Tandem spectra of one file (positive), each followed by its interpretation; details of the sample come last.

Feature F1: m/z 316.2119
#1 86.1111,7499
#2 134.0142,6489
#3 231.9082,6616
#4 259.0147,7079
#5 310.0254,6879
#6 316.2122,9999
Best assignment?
Tentative composition C16H30NO5+. A better scan would help confirm this. Much of the strong signal is not assigned to this ion. The spectrum may be mixed. tR 498 s. CE 30.

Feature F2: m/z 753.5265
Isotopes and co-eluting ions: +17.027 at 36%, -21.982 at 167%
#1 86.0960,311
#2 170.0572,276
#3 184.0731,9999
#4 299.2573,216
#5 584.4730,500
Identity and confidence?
The ion is C42H75NO8P+. What was isolated is the M+1 isotope of that ion. (p = 0.95). tR 498 s. CE 30.

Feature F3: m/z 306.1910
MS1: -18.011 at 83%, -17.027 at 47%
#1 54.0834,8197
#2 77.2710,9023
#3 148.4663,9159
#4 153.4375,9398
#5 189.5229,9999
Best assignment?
Tentative composition C14H28NO6+. A better scan would help confirm this. Much of the strong signal is not assigned to this ion. tR 498 s. CE 30.

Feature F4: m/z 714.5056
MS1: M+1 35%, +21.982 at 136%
#1 81.0694,3320 (C6H9+)
#2 170.0578,2580 (C4H13NO4P+)
#3 285.2423,3015 (C17H33O3+)
#4 339.2793,2556
#5 545.4589,9999 (C38H59NO+•)
#6 573.4772,2624
Which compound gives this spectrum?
A weak lead: PE 34:3, C39H72NO8P, [M+H]+. (p = 0.52). tR 498 s. CE 30.

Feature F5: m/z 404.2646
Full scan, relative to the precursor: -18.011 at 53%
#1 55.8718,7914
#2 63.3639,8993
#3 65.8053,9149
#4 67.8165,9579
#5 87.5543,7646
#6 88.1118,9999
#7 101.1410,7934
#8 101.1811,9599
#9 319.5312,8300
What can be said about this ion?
Tentative composition C20H38NO7+. This ion alone may not settle the call. Much of the strong signal is not assigned to this ion. tR 498 s. CE 30.

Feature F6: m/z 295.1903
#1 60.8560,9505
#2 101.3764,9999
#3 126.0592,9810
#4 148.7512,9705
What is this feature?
Tentative composition C17H27O4+. A better scan would help confirm this. Much of the strong signal is not assigned to this ion. The spectrum may be mixed. tR 498 s. CE 30.

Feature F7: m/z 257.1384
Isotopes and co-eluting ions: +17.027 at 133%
#1 67.0778,7121
#2 113.0592,9999 (C6H9O2+)
What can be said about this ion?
Tentative composition C13H21O5+. This ion alone may not settle the call. (p = 0.89). tR 498 s. CE 30.

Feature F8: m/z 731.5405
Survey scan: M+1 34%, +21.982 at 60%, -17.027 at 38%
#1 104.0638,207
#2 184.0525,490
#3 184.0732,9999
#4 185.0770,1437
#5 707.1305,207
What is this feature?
The ion is C40H77NO8P+. Class: Glycerophospholipids. What was isolated is the M+1 isotope of that ion. (p = 0.97). tR 498 s. CE 30.

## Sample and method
Organism: Caenorhabditis elegans
Mass spectrometer: Thermo Orbitrap ID-X Tribrid
Study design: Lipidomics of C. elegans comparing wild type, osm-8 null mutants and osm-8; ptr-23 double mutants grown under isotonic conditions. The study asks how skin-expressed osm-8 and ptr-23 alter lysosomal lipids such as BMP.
Medium: NGM plates with OP50, 51 mM NaCl
Method: positive mode lipidomics, C18
Material: whole worms (day 1 adults)
Time: day 1 adult
Genotype: wild type
Title: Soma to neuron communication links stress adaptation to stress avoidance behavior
